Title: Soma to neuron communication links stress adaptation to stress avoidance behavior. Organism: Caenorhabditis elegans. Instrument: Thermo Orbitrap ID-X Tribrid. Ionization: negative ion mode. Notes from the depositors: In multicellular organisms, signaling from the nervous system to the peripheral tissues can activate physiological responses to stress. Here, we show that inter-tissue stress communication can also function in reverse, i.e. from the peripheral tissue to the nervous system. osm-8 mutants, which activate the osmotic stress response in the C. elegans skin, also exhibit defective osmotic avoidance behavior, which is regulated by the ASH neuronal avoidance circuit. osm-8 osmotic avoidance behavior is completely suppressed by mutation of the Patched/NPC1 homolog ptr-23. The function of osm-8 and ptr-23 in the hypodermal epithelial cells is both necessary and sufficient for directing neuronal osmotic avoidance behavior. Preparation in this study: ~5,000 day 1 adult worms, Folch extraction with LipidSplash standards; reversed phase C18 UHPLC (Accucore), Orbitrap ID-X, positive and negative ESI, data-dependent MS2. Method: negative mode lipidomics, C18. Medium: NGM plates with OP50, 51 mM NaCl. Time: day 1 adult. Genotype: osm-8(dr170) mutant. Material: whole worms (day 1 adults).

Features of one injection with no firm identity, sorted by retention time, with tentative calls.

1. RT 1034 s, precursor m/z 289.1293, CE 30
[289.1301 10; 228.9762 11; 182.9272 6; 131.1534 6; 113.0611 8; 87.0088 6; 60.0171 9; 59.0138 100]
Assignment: Best ion formula, uncertain: C13H21O7-. (p = 0.80) The spectrum may be mixed.

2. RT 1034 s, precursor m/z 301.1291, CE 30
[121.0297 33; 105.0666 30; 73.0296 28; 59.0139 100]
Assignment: Best ion formula, uncertain: C14H21O7-. (p = 0.89) The spectrum may be mixed.

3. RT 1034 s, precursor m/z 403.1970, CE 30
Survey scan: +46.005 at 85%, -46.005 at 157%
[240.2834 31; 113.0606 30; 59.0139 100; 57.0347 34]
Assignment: The ion is C19H31O9-. This scan alone may not settle the call. (p = 0.97)

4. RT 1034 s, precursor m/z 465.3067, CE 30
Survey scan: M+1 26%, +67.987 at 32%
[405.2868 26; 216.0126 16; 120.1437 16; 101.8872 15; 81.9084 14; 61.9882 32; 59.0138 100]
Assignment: Precursor loses C2H4O2 to 405.2868. Formula candidates: C24H41N4O5- (57% of fragment height). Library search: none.

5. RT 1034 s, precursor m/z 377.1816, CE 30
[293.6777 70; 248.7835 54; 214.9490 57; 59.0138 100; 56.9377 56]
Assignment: Best ion formula, uncertain: C17H29O9-. This scan alone may not settle the call. Much of the strong signal is not assigned to this ion. The spectrum may be mixed.

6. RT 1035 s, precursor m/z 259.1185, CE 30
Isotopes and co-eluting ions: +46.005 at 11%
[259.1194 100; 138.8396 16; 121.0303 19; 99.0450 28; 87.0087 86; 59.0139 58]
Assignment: Fragment formulas: 87.0087 C3H3O3-, 59.0139 C2H3O2-. Likely formula C12H20O6 ([M-H]-, ion C12H19O6-). (p = 0.82)

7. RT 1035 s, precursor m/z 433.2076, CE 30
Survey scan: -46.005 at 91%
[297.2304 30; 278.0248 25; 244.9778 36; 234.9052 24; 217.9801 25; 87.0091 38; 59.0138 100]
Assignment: Best ion formula, uncertain: C20H33O10-. This scan alone may not settle the call.

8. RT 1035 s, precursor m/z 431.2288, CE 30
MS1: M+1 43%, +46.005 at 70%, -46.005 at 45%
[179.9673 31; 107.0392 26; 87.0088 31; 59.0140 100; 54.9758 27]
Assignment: The ion is C21H35O9-. This scan alone may not settle the call. (p = 0.95)

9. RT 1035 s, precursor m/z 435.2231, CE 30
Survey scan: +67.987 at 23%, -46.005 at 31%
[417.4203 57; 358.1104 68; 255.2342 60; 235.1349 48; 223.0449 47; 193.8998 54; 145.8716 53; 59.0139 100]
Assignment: Best ion formula, uncertain: C20H35O10-.

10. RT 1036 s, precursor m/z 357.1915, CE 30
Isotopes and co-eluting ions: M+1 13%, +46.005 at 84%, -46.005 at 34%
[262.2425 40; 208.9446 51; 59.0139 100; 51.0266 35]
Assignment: Best ion formula, uncertain: C18H29O7-. Much of the strong signal is not assigned to this ion.

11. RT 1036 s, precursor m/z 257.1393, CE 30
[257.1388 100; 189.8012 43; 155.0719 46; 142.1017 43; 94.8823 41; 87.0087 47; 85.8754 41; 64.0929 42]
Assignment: Best ion formula, uncertain: C13H21O5-. This scan alone may not settle the call. The spectrum may be mixed.

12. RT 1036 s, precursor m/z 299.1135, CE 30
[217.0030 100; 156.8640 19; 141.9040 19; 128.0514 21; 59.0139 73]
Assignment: Best ion formula, uncertain: C14H19O7-. This scan alone may not settle the call. The spectrum may be mixed.

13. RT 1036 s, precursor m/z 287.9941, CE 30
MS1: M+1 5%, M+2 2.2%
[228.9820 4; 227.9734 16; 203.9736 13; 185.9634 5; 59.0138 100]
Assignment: Precursor loses C2H4O2 to 227.9734. Formula candidates: C6H11NO8PS- (100% of fragment height). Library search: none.

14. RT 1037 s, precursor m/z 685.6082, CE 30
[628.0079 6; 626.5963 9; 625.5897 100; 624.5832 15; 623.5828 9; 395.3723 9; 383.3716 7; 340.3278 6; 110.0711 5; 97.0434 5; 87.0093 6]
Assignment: Formula candidates: C40H81N2O6- (35% of fragment height). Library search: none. The spectrum may be mixed.

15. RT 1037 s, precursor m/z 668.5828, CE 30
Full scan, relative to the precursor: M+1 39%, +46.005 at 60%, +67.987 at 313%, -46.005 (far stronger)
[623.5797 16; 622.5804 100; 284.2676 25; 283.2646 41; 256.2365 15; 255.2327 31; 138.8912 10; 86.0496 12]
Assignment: Assigned ions: 283.2646 C18H35O2-, 255.2327 C16H31O2-. Best ion formula, uncertain: C40H78NO6-.

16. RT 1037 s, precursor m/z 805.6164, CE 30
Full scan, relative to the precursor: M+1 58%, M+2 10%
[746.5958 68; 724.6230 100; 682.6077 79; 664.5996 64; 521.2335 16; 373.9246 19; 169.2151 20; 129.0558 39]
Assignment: Precursor loses C2H8NO4P to 664.5996. No confident formula. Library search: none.

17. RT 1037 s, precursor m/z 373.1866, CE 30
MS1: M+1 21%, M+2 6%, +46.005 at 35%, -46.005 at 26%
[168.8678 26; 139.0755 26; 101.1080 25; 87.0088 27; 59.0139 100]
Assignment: Best ion formula, uncertain: C18H29O8-. (p = 0.67)

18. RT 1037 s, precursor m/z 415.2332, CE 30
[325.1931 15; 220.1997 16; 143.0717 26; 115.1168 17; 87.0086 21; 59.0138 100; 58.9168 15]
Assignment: Main product ions: 143.0717 C7H11O3-, 87.0086 C3H3O3-, 59.0138 C2H3O2-. Best ion formula, uncertain: C21H35O8-. (p = 0.65) The spectrum may be mixed.

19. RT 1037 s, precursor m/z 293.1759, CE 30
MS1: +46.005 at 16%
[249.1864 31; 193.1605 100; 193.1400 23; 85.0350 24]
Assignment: Precursor loses CO2 to 249.1864. Best ion formula, uncertain: C17H25O4-. (p = 0.54)

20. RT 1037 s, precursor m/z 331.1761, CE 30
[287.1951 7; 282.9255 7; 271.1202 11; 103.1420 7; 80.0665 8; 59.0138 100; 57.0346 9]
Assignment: Best ion formula, uncertain: C16H27O7-. This scan alone may not settle the call. (p = 0.90) The spectrum may be mixed.

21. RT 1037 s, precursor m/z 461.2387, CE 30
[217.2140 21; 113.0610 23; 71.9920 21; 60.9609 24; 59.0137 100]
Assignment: Best ion formula, uncertain: C22H37O10-. (p = 0.73) The spectrum may be mixed.

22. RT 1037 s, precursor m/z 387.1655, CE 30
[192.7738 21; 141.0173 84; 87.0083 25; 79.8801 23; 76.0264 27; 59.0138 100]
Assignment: Best ion formula, uncertain: C18H27O9-. This scan alone may not settle the call. The spectrum may be mixed.

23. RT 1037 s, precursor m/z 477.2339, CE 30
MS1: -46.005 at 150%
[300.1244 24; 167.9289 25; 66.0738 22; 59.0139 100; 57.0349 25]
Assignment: Fragments: 59.0139 C2H3O2-, 57.0349 C3H5O-. Best ion formula, uncertain: C22H37O11-. (p = 0.64)

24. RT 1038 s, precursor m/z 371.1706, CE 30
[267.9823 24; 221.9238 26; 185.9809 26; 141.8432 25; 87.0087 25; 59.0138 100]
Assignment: The ion is C18H27O8-. This scan alone may not settle the call. (p = 0.97) The spectrum may be mixed.

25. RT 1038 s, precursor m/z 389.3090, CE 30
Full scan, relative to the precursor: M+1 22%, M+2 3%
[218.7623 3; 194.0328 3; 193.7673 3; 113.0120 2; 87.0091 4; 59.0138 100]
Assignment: Formula candidates: C22H45O3S- (64% of fragment height). If right, neutral C22H46O3S, [M-H]-. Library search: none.

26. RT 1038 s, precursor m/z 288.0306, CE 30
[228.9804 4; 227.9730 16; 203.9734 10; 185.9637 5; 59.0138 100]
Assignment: Formula candidates: C11H12Cl2N3O2- (80% of fragment height). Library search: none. The spectrum may be mixed.

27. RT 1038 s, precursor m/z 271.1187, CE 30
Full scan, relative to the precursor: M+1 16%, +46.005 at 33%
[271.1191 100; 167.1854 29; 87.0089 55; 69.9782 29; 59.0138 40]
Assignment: The ion is C13H19O6-. This scan alone may not settle the call. (p = 0.97)

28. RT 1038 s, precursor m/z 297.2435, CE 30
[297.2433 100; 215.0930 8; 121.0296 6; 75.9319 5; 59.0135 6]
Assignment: The ion is C18H33O3-. This scan alone may not settle the call. The spectrum may be mixed.

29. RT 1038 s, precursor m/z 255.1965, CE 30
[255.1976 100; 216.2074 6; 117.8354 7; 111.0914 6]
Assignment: Best ion formula, uncertain: C15H27O3-. This scan alone may not settle the call. The spectrum may be mixed.
